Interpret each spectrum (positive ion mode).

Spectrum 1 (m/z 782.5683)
184.073 (100)
782.572 (11) = C44H81NO8P+ precursor
86.099 (10)
146.983 (10) = C4H4O4P+
723.492 (9) = C41H72O8P+ (C3H9N lost)
725.554 (9) = C42H78O7P+ (C2H3NO lost)
542.481 (8)
666.490 (7)
667.494 (6)
632.898 (6)
724.567 (6)
272.077 (6)
408.204 (5)
124.997 (5)
98.981 (5)
251.053 (5)
551.503 (5) = C35H67O4+
645.573 (5)
203.131 (5)
599.493 (5)
284.264 (5)
639.521 (5)
600.499 (4) = C38H66NO4+
185.072 (4)
135.117 (4) = C10H15+
531.525 (4)
667.458 (4)
668.491 (4)
756.612 (4)
575.491 (4)
601.528 (4)
733.531 (4)
779.499 (4)
229.170 (4)
414.275 (4)
681.443 (4)
What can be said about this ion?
Likely the lipid PC 36:4 (C44H80NO8P, [M+H]+). (p = 0.77). Retention 8.1 min.

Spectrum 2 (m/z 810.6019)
184.073 (100)
207.996 (21)
185.081 (20) = C9H13O4+
625.516 (16)
810.607 (12) = C46H85NO8P+ precursor
277.104 (11) = C8H22O8P+
125.002 (11)
750.501 (10)
146.982 (10)
767.643 (9)
808.582 (9)
401.238 (8)
626.505 (8)
264.268 (8) = C18H34N+
808.652 (8)
552.493 (8)
507.356 (8)
407.346 (8)
161.116 (7)
551.517 (7) = C39H67O+
710.622 (7) = C43H85NO4P+ (C3O4 lost)
634.620 (7)
263.235 (7) = C18H31O+
602.775 (7)
158.045 (6) = C6H8NO4+
439.228 (6)
605.546 (6)
608.577 (6) = C42H74NO+
808.459 (6)
809.002 (6)
316.150 (6) = C11H27NO7P+
749.538 (6)
578.519 (6)
634.504 (6)
708.943 (6)
781.613 (6)
Which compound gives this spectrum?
C46H85NO8P+; most likely C46H84NO8P as [M+H]+. No structure assigned. Likely class: Glycerophospholipids. (p = 0.97). Retention 8.0 min.

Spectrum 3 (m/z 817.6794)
184.074 (100)
185.076 (16)
138.844 (12)
256.949 (10)
380.396 (10)
104.105 (10)
817.671 (10)
815.701 (10)
762.512 (9)
813.695 (9)
696.973 (9)
186.083 (9)
775.018 (9)
542.914 (9)
106.962 (8)
126.052 (8)
207.996 (8)
595.699 (8)
633.566 (8)
434.781 (8)
344.187 (7)
697.493 (7)
168.142 (7)
187.975 (7) = C5H3NO5P+
634.609 (7)
552.325 (7)
743.140 (7)
250.077 (7)
678.960 (7)
606.974 (6)
769.632 (6)
440.449 (6) = C28H58NO2+
606.546 (6) = C38H72NO4+
677.567 (6)
234.838 (6)
306.825 (6)
Best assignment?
Likely the lipid PC O-38:2 (C46H90NO7P, [M+NH4]+). (p = 0.74). Retention 7.5 min.

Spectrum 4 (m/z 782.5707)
184.074 (100)
782.561 (13) = C44H81NO8P+ precursor
119.092 (12)
725.552 (11) = C42H78O7P+ (C2H3NO lost)
185.079 (11)
81.071 (10) = C6H9+
146.977 (10)
600.512 (10)
480.328 (9)
123.166 (9)
222.120 (8)
392.077 (8)
666.493 (8)
196.862 (8)
548.543 (8) = C36H70NO2+
779.580 (8)
599.507 (7)
764.594 (7)
70.987 (7)
441.230 (7)
495.737 (7)
577.496 (7) = C33H70O5P+
521.241 (7)
579.581 (7)
589.539 (7)
721.480 (7)
265.248 (7)
195.005 (6) = C5H8O6P+
596.461 (6) = C31H67NO7P+
613.510 (6)
524.372 (6) = C26H55NO7P+
598.556 (6) = C40H72NO2+
195.167 (6)
578.529 (6)
726.543 (6) = C41H77NO7P+ (C3H4O lost)
625.289 (6)
Best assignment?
Likely the lipid PC 36:4 (C44H80NO8P, [M+H]+). (p = 0.74). Retention 8.1 min.

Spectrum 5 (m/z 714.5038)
577.519 (100) = C37H69O4+
578.521 (18)
265.254 (18) = C18H33O+
239.236 (16) = C16H31O+
111.118 (11) = C8H15+
184.075 (11)
282.286 (11)
308.300 (10)
575.505 (9) = C37H67O4+
164.009 (7)
247.244 (7) = C18H31+
576.508 (7)
93.072 (5)
133.092 (5)
552.900 (5)
97.102 (5) = C7H13+
280.270 (5)
480.302 (5)
281.759 (5)
135.136 (5)
250.250 (5)
83.088 (5)
125.126 (5)
415.247 (5) = C18H40O8P+
82.108 (5)
113.136 (5)
165.163 (5) = C12H21+
433.224 (5)
204.092 (4)
388.202 (4) = C22H31NO3P+
81.072 (4)
95.086 (4) = C7H11+
120.963 (4)
247.281 (4)
98.983 (4) = H4O4P+
109.098 (4)
Identity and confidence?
Tentative composition C39H73NO8P+. Likely class: Glycerophospholipids. (p = 0.74). Retention 8.4 min.

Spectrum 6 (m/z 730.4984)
184.073 (100)
589.522 (33) = C38H69O4+
194.124 (15)
519.867 (14)
99.120 (14)
309.299 (13)
176.043 (13)
135.119 (13)
357.964 (13)
468.349 (12)
591.556 (12)
200.133 (12)
203.130 (12)
288.905 (12)
301.189 (11)
125.001 (11) = C2H6O4P+
261.159 (11)
316.157 (11) = C18H22NO4+
394.975 (11)
546.640 (11)
592.528 (11) = C37H70NO4+
600.220 (11)
123.117 (10) = C9H15+
590.530 (10)
656.987 (10)
727.240 (10)
342.305 (10)
615.037 (10)
631.473 (10)
678.354 (10)
387.243 (9)
423.277 (9) = C24H39O6+
263.258 (9)
577.515 (9)
727.508 (9)
337.270 (8)
Identity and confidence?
Tentatively the lipid PS 33:1 (C39H74NO10P, [M+H-H2O]+). A better scan would help confirm this. (p = 0.67). Retention 7.4 min.

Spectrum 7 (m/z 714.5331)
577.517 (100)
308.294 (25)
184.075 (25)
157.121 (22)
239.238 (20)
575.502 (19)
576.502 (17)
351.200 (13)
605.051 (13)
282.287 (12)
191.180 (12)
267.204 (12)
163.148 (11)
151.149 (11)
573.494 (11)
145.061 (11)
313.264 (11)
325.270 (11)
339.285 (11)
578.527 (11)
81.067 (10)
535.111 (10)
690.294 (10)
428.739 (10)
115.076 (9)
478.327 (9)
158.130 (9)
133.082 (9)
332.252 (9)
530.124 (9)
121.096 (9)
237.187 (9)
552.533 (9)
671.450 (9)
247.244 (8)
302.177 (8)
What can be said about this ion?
Small ions: 163.148 C12H19+, 151.149 C11H19+, 121.096 C4H13N2O2+. No confident formula. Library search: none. Retention 7.3 min.

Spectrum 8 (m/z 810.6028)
184.073 (100)
208.001 (20)
810.600 (15) = C46H85NO8P+ precursor
551.504 (15) = C35H67O4+
166.089 (14)
155.186 (13)
808.580 (12)
254.824 (10)
244.125 (10)
756.543 (10)
146.982 (9)
726.575 (9) = C42H81NO6P+ (C4H4O2 lost)
180.144 (9)
185.078 (9)
365.369 (9)
577.544 (8)
807.566 (8)
669.596 (7) = C41H82O4P+
786.583 (7)
573.262 (7)
625.511 (7)
626.489 (7) = C36H69NO5P+
751.552 (7)
603.548 (7)
204.087 (7) = C8H14NO5+
512.915 (7)
605.555 (7)
606.551 (7)
552.530 (7)
673.609 (7)
540.240 (7)
626.525 (7)
183.190 (6)
149.030 (6)
556.945 (6)
639.486 (6)
Annotation?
Likely the lipid PC 38:4 (C46H84NO8P, [M+H]+). (p = 0.74). Retention 8.1 min.

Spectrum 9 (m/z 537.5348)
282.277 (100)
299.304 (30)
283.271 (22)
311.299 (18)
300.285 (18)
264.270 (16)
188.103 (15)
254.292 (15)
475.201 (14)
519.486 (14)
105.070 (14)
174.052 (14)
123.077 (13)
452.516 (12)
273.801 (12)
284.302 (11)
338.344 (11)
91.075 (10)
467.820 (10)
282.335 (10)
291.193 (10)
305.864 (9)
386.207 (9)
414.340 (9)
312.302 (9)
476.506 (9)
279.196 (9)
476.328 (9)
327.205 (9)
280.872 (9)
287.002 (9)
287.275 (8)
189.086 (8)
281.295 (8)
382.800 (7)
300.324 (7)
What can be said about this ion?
Tentative composition C34H69N2O2+. Retention 9.9 min.

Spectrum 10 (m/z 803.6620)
184.074 (100)
660.612 (11)
104.107 (10) = C5H14NO+
306.265 (10) = C16H36NO4+
800.679 (9)
750.567 (9)
97.102 (9) = C7H13+
165.165 (9)
86.108 (9)
128.044 (8)
155.184 (8)
473.176 (7)
196.096 (7) = C10H14NO3+
125.001 (7)
575.487 (7)
588.281 (7)
447.040 (7)
338.264 (7)
416.212 (7)
398.246 (6)
338.349 (6)
458.269 (6)
185.079 (6)
475.401 (6)
801.600 (6)
690.615 (6) = C40H85NO5P+
603.527 (5)
606.989 (5)
762.480 (5)
274.029 (5)
687.633 (5)
763.502 (5)
546.966 (5)
661.592 (5)
395.335 (5)
427.394 (5) = C30H51O+
What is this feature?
Tentatively the lipid SM 40:1;O3 (C45H91N2O7P, [M+H]+). (p = 0.57). Retention 8.1 min.

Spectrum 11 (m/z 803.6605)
184.074 (100)
243.073 (15) = C6H16N2O6P+
803.662 (13) = C45H92N2O7P+ precursor
385.188 (13)
264.902 (12)
216.928 (12)
62.091 (12)
228.984 (11)
503.250 (11)
662.626 (11) = C39H85NO4P+
576.517 (11)
273.052 (10)
611.400 (10)
135.031 (10)
411.085 (9)
677.955 (9)
551.508 (9)
722.776 (9)
461.060 (8)
660.702 (8)
605.565 (8)
692.578 (8)
607.562 (8)
269.206 (8)
193.192 (7)
688.978 (7)
743.145 (7)
93.012 (7)
199.010 (7)
505.218 (7)
660.584 (7)
383.096 (6)
707.980 (6)
448.879 (6)
633.128 (6)
185.070 (6) = C11H9N2O+
Best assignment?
Tentatively the lipid SM 40:1;O3 (C45H91N2O7P, [M+H]+). (p = 0.57). Retention 7.3 min.

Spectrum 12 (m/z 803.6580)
184.073 (100)
185.078 (12)
803.663 (12) = C45H92N2O7P+ precursor
637.070 (10)
308.003 (9)
659.595 (8)
425.394 (8)
667.473 (7)
86.099 (7)
203.125 (7)
593.159 (7)
621.586 (7)
695.011 (7)
186.078 (7)
512.041 (7)
711.490 (6)
301.186 (6)
234.853 (6)
523.016 (6)
741.547 (6)
304.004 (6)
416.134 (6)
725.835 (5)
286.144 (5)
746.584 (5)
447.321 (5) = C24H48O5P+
260.841 (5)
662.603 (5)
721.354 (5)
801.679 (5)
435.341 (4)
690.632 (4)
181.082 (4)
352.210 (4)
472.781 (4)
673.160 (4)
Annotation?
Tentative composition C45H92N2O7P+. A better scan would help confirm this. (p = 0.77). Retention 7.6 min.

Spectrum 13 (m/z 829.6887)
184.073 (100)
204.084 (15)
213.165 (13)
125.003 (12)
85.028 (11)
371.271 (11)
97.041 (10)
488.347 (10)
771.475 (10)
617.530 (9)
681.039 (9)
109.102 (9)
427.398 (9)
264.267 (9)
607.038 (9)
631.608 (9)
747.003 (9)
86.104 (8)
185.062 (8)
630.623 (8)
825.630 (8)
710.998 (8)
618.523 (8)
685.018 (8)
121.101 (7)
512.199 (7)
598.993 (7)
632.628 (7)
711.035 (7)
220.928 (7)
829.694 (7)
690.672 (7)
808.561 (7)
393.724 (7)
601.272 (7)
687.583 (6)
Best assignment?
Small ions: 109.102 C8H13+, 97.041 C4H5N2O+, 85.028 C4H5O2+. No confident formula. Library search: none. Retention 7.2 min.

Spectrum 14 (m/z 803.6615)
184.073 (100)
213.092 (10) = C14H13O2+
589.877 (10)
67.920 (9)
397.770 (9)
146.982 (9)
750.730 (9)
170.961 (8)
641.967 (8)
463.218 (8)
762.491 (8)
185.103 (8)
198.094 (8)
575.539 (8)
716.468 (8)
365.312 (7)
659.598 (7)
785.647 (7) = C45H90N2O6P+ (H2O lost)
465.977 (7)
296.903 (6)
457.205 (6)
662.655 (6)
465.180 (6)
662.611 (6) = C42H80NO4+
763.529 (6)
539.021 (6)
726.313 (6)
550.784 (6)
663.638 (6) = C42H83N2O3+
607.028 (6)
609.946 (6)
466.888 (5)
569.129 (5)
660.605 (5) = C39H83NO4P+
749.503 (5)
445.713 (5)
What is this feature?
Tentatively the lipid SM 40:0;O4 (C45H93N2O8P, [M+H-H2O]+). (p = 0.57). Retention 7.5 min.

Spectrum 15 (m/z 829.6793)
184.074 (100)
689.655 (17)
98.983 (11) = H4O4P+
578.539 (11)
264.265 (11)
604.558 (11)
186.075 (10)
671.579 (10)
256.901 (9)
443.128 (9)
690.769 (9)
386.184 (9)
275.139 (9)
339.252 (9) = C20H35O4+
752.861 (9)
475.293 (8) = C23H44N2O6P+
692.348 (8)
402.107 (8)
782.030 (8)
283.013 (8)
310.934 (8)
331.216 (8)
339.278 (8)
403.164 (8)
409.270 (8)
811.679 (8)
294.210 (8)
685.607 (8)
633.644 (7)
666.499 (7)
812.727 (7)
815.978 (7)
690.663 (7)
185.080 (7) = C9H13O4+
265.258 (7)
318.867 (7)
What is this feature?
Tentative composition C47H94N2O7P+. (p = 0.79). Retention 7.4 min.

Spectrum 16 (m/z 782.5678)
184.072 (100)
185.080 (14) = C9H13O4+
146.982 (12)
723.488 (11)
782.567 (9) = C44H81NO8P+ precursor
281.116 (8)
593.528 (7)
667.481 (7)
264.265 (7)
74.107 (7)
145.835 (6)
229.155 (6)
589.539 (6)
598.536 (6)
124.999 (6) = C2H6O4P+
724.496 (6) = C40H71NO8P+ (C4H10 lost)
475.288 (6)
519.264 (6)
460.779 (6)
666.490 (5)
703.254 (5)
592.555 (5)
641.577 (5)
725.567 (5)
543.489 (5) = C33H68O3P+
685.091 (5)
779.519 (5)
194.997 (5)
331.343 (5)
721.516 (5) = C42H74O7P+ (C2H7NO lost)
161.141 (5)
575.511 (5)
702.616 (5)
599.563 (4) = C37H75O5+
684.352 (4)
500.898 (4)
Best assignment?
C44H81NO8P+; most likely C44H80NO8P as [M+H]+. No structure assigned. Likely class: Glycerophospholipids. (p = 0.80). Retention 8.0 min.

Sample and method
Mass spectrometer: maXis
Study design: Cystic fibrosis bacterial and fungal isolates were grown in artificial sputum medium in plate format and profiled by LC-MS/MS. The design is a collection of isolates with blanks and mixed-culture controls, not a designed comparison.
Sample metadata: run type: blank
Data set: CF Strains ASM Media
